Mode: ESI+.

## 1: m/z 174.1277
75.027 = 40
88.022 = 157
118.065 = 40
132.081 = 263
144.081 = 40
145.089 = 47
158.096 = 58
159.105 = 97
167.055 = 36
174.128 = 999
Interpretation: Tentatively 2,2,4-Trimethyl-1,2-dihydroquinoline, CC1=CC(C)(C)Nc2ccccc21 or a related isomer (C12H15N, [M+H]+). Estimated probability 0.61. RT = 17.9 min.
Ranked candidates for C12H15N [M+H]+: 2,2,4-Trimethyl-1,2-dihydroquinoline, CC1=CC(C)(C)Nc2ccccc21 0.46; other 0.54

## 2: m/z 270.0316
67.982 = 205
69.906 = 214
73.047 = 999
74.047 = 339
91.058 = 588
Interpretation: Reads as aluminium adduct ion (AlC7H14NO6Cl+). This scan alone may not settle the call. Estimated probability 0.86. RT = 17.9 min

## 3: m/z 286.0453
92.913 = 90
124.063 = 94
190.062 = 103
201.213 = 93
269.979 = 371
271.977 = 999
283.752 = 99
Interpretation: Reads as inorganic or metal-containing ion. This scan alone may not settle the call. Estimated probability 0.78. RT = 18.0 min

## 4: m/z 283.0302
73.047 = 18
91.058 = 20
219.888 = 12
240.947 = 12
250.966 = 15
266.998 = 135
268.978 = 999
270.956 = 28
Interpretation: Reads as inorganic or metal-containing ion. Estimated probability 0.80. RT = 17.9 min

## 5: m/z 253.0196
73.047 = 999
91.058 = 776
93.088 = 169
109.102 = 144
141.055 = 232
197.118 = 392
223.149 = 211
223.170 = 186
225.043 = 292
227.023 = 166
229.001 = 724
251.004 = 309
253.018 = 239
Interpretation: Reads as iron adduct ion (FeC7H17O4S+). Estimated probability 0.92. RT = 18.0 min

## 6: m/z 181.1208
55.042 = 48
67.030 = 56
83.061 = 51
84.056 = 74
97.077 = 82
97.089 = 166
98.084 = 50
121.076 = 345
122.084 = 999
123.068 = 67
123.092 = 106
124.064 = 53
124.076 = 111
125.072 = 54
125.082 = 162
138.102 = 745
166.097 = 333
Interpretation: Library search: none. Formula: undetermined. Fragments with one fitting formula: 138.102 C7H12N3+, 125.082 C5H9N4+, 124.076 C7H10NO+, 123.092 C7H11N2+, 121.076 C7H9N2+, 84.056 C3H6N3+. RT = 18.0 min

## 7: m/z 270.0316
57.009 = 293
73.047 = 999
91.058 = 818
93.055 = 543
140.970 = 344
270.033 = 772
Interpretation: Reads as aluminium adduct ion (AlC7H14NO6Cl+). This scan alone may not settle the call. Estimated probability 0.86. RT = 18.0 min

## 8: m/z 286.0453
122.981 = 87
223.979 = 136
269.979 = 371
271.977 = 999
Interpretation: Reads as inorganic or metal-containing ion. Estimated probability 0.65. RT = 17.9 min

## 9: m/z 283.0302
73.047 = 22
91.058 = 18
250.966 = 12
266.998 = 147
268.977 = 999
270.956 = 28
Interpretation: Reads as inorganic or metal-containing ion. Estimated probability 0.80. RT = 18.0 min

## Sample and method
Sample origin: Synechococcus elongatus
MS platform: Q Exactive HF
Preparation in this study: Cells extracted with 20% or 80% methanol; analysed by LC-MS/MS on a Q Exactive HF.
Run details: extract: 20% methanol; strain: PCC 7942; genotype: wild type
Study: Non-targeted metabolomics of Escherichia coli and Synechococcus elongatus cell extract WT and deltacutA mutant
